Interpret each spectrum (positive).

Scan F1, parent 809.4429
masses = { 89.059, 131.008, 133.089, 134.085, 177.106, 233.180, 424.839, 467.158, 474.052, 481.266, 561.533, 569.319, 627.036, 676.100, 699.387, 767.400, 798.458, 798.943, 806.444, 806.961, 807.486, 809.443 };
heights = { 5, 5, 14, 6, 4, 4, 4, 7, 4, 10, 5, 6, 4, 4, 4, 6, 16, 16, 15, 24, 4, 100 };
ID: Precursor loses C3H6 to 767.400. Low-mass fragments fit 89.059 C4H9O2+. Possible markers: 89.059 (polyethylene glycol unit). Elutes at 3.5 min.

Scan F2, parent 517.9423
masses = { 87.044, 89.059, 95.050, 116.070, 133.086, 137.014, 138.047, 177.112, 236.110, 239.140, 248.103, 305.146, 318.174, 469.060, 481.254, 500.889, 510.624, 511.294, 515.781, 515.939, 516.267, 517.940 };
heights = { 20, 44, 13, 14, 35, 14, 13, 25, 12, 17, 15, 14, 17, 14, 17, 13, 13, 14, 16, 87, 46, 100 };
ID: Low-mass fragments fit 116.070 C5H10NO2+, 89.059 C4H9O2+, 87.044 C4H7O2+. Possible markers: 89.059 (polyethylene glycol unit). Elutes at 3.5 min.

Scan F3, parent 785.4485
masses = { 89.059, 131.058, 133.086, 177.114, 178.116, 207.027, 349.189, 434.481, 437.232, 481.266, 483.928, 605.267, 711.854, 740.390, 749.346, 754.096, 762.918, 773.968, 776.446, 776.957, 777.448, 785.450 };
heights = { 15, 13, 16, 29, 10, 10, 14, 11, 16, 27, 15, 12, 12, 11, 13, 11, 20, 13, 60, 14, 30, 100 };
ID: Precursor loses C2H7N to 740.390. Low-mass fragments fit 89.059 C4H9O2+. Possible markers: 89.059 (polyethylene glycol unit). Elutes at 3.5 min.

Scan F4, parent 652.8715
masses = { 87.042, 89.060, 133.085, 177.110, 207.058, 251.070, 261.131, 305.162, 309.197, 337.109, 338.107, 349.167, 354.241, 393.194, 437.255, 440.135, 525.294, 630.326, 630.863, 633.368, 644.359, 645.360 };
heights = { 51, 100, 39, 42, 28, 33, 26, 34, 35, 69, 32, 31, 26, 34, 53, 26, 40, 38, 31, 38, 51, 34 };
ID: Low-mass fragments fit 89.060 C4H9O2+. Possible markers: 89.060 (polyethylene glycol unit). Elutes at 3.3 min.

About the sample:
Organism: Homo sapiens
Acquired on: impact
Method: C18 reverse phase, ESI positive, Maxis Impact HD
Clinical group: healthy
Material: feces
Time: day 12
Extract: ethanol-water (9:1)
Title: Malawi Legume Study
Tags: Stool, metabolomics
Accession: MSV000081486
